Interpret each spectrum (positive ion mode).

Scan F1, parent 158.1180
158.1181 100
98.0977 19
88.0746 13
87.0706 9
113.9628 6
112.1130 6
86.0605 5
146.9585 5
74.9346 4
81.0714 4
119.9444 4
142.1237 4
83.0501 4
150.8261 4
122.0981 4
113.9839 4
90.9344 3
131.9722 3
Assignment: Losses from the precursor: 2 H2O to 122.0981, CH2O2 to 112.1130, C2H4O2 to 98.0977. Ion formula C8H16NO2+; adduct and structure open. A better scan would help confirm this. Eluted at 40 s.

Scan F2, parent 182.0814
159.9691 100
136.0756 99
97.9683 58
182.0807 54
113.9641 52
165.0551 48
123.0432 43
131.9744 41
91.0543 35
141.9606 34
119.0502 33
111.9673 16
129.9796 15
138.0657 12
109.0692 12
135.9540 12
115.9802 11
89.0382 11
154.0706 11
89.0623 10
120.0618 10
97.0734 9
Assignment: Losses from the precursor: NH3 to 165.0551, CH2O2 to 136.0756. Main product ions: 165.0551 C9H9O3+, 136.0756 C8H10NO+, 91.0543 C7H7+. Ion formula C9H12NO3+; adduct and structure open. Much of the strong signal is not assigned to this ion. Eluted at 40 s.

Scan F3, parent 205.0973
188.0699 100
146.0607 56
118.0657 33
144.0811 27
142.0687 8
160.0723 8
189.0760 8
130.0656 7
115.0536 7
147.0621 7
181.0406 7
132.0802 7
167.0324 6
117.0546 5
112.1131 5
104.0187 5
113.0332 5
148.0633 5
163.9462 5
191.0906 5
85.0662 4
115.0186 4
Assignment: Losses from the precursor: NH3 to 188.0699. Ion formula C11H13N2O2+; adduct and structure open. Class: Indoles and derivatives. A better scan would help confirm this. (p = 0.96). Eluted at 40 s.

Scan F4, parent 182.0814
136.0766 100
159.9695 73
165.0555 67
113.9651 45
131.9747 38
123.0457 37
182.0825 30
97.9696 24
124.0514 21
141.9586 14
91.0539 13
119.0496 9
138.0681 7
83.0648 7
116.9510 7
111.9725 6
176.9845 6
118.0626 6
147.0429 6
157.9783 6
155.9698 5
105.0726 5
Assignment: Losses from the precursor: NH3 to 165.0555, CH2O2 to 136.0766. Likely Tyrosine, NC(Cc1ccc(O)cc1)C(=O)O (C9H11NO3, [M+H]+). Eluted at 41 s.

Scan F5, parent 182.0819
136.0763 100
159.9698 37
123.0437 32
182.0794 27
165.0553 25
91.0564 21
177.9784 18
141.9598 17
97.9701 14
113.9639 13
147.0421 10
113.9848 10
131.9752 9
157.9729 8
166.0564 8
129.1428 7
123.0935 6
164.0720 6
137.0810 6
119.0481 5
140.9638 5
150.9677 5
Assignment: Losses from the precursor: NH3 to 165.0553, CH2O2 to 136.0763. Peaks explained: 165.0553 C9H9O3+, 136.0763 C8H10NO+, 123.0437 C7H7O2+. Likely Tyrosine, NC(Cc1ccc(O)cc1)C(=O)O (C9H11NO3, [M+H]+). Class: Carboxylic acids and derivatives. (p = 0.90). Eluted at 41 s.
Chance of each structure for C9H11NO3 [M+H]+: Tyrosine, NC(Cc1ccc(O)cc1)C(=O)O: 90%; not listed: 10%

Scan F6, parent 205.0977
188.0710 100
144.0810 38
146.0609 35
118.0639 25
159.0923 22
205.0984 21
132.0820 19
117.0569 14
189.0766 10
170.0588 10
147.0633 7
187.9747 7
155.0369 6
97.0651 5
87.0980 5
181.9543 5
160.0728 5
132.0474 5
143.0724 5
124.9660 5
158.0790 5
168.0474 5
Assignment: Losses from the precursor: NH3 to 188.0710, CH2O2 to 159.0923. Likely Tryptophan, NC(Cc1c[nH]c2ccccc12)C(=O)O (C11H12N2O2, [M+H]+). Class: Indoles and derivatives. A better scan would help confirm this. (p = 0.87). Eluted at 41 s.
Chance of each structure for C11H12N2O2 [M+H]+: Tryptophan, NC(Cc1c[nH]c2ccccc12)C(=O)O: 87%; not listed: 13%

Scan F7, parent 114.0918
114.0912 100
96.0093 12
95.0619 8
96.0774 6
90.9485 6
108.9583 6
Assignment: Tentative composition C6H12NO+. A better scan would help confirm this. Eluted at 42 s.

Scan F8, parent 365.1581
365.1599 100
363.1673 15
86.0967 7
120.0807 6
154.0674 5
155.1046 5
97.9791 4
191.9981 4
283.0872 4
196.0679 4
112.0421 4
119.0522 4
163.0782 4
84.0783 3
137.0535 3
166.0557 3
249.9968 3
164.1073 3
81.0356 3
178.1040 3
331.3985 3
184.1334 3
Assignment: Small ions: 164.1073 C10H14NO+, 120.0807 C8H10N+, 86.0967 C5H12N+. Often a marker: 120.0807 (phenylalanine immonium), 86.0967 (leucine or isoleucine immonium); isomers are possible. No formula scored well. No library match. Eluted at 42 s.

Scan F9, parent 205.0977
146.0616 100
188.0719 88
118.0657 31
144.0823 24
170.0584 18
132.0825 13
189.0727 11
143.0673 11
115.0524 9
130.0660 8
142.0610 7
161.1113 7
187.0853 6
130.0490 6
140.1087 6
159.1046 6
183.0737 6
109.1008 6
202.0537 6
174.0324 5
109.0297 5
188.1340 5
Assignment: Losses from the precursor: NH3 to 188.0719. Ion formula C11H13N2O2+; adduct and structure open. A better scan would help confirm this. Much of the strong signal is not assigned to this ion. Eluted at 43 s.

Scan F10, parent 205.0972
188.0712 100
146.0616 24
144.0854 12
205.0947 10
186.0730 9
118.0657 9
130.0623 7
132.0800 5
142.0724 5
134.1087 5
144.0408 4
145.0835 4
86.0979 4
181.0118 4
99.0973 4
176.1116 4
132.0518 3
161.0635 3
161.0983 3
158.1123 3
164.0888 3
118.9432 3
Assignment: Losses from the precursor: NH3 to 188.0712. Likely Tryptophan, NC(Cc1c[nH]c2ccccc12)C(=O)O (C11H12N2O2, [M+H]+). Class: Indoles and derivatives. A better scan would help confirm this. (p = 0.79). Eluted at 44 s.
Chance of each structure for C11H12N2O2 [M+H]+: Tryptophan, NC(Cc1c[nH]c2ccccc12)C(=O)O: 79%; not listed: 21%

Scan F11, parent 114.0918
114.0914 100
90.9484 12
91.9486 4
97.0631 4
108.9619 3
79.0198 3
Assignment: Ion formula C6H12NO+; adduct and structure open. A better scan would help confirm this. Eluted at 45 s.

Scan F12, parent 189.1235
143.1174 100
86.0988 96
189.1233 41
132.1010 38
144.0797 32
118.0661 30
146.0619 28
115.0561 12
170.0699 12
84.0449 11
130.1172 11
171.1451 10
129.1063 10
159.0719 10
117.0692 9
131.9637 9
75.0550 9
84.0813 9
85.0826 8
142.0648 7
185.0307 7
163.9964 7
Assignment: Losses from the precursor: CH2O2 to 143.1174. Likely formula C8H16N2O3 ([M+H]+, ion C8H17N2O3+). Eluted at 46 s.

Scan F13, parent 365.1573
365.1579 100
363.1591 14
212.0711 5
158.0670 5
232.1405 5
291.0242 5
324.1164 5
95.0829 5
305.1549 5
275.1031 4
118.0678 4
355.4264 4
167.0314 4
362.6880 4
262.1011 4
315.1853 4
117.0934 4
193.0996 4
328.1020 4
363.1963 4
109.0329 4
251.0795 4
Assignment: No formula scored well. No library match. Eluted at 47 s.

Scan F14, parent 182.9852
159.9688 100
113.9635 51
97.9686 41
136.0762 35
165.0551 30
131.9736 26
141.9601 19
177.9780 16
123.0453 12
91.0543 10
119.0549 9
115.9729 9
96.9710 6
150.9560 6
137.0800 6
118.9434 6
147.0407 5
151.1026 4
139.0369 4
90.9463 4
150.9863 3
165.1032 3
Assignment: Likely inorganic or metal-containing ion. (p = 0.80). Eluted at 48 s.

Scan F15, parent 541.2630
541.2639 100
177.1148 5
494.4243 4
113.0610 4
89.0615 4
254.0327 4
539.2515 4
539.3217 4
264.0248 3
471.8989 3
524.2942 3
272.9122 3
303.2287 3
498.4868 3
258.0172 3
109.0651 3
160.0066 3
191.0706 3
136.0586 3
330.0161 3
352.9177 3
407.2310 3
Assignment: Tentative composition C22H46KO12+. This ion alone may not settle the call. Eluted at 49 s.

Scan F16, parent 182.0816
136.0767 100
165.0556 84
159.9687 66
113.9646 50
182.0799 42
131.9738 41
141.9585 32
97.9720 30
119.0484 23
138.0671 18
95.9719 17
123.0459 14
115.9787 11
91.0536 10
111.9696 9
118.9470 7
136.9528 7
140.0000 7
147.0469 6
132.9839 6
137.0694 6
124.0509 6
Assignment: Losses from the precursor: NH3 to 165.0556, CH2O2 to 136.0767. Likely Tyrosine, NC(Cc1ccc(O)cc1)C(=O)O (C9H11NO3, [M+H]+). Eluted at 52 s.

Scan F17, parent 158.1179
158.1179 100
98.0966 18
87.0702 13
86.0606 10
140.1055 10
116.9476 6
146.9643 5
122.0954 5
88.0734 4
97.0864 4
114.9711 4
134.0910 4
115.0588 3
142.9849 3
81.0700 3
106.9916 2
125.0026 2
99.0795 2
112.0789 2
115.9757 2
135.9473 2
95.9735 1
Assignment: Losses from the precursor: C2H4O2 to 98.0966. Ion formula C8H16NO2+; adduct and structure open. A better scan would help confirm this. Eluted at 53 s.

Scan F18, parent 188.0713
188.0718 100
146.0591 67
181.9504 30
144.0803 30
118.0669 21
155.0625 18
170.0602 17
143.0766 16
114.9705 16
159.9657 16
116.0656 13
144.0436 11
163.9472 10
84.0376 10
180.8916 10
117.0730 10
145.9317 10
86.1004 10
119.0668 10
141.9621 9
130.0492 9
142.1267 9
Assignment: Losses from the precursor: H2O to 170.0602. Tentative composition C11H10NO2+. Eluted at 53 s.

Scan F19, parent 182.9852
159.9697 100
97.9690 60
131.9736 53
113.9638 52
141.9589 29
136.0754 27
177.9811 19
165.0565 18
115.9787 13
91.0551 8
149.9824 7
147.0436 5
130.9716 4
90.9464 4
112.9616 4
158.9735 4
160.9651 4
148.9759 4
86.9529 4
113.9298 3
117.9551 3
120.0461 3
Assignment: Likely inorganic or metal-containing ion. (p = 0.80). Eluted at 55 s.

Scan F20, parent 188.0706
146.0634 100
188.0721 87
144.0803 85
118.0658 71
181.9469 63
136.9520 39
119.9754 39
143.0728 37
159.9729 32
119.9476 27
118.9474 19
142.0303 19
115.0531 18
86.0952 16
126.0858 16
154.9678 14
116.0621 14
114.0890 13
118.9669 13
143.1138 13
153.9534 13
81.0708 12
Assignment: Losses from the precursor: CO2 to 144.0803. Fragment formulas: 144.0803 C10H10N+, 118.0658 C8H8N+. Ion formula C11H10NO2+; adduct and structure open. Much of the strong signal is not assigned to this ion. Eluted at 55 s.

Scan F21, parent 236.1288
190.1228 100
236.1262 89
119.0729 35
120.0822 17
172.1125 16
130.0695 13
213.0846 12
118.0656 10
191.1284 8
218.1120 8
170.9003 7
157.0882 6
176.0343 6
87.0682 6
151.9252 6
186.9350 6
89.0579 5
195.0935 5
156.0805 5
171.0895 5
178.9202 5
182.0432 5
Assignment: Losses from the precursor: CH2O2 to 190.1228, CH2O2 + H2O to 172.1125. Tentative formulas, best first: C13H18NO3+ (score 0.78, explains 42%). If right, neutral C13H17NO3, [M+H]+. If C13H18NO3+: fragments: 190.1228 C12H16NO+, 172.1125 C12H14N+. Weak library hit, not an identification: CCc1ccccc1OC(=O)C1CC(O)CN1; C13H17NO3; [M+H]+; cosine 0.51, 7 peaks. Eluted at 57 s.

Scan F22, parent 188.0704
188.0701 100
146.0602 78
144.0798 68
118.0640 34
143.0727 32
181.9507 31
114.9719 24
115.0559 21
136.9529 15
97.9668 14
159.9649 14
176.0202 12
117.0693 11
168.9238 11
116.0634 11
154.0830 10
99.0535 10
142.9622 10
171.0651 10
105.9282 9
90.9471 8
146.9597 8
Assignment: Losses from the precursor: C2H2O to 146.0602, CO2 to 144.0798. Fragments: 146.0602 C9H8NO+, 117.0693 C9H9+. Tentative composition C11H10NO2+. Eluted at 57 s.

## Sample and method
Organism or sample type: Homo sapiens
Mass spectrometer: maXis
Preparation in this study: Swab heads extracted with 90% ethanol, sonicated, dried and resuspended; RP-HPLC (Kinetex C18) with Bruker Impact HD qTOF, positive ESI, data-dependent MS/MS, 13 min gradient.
Sample: method: RP C18 LC-MS/MS positive, maXis qTOF; extract: 90% ethanol; material: feces (swab extract)
Title: AMG 500 antibiotics 09222016
Tags: Fecal, American Gut, antibiotic
Accession: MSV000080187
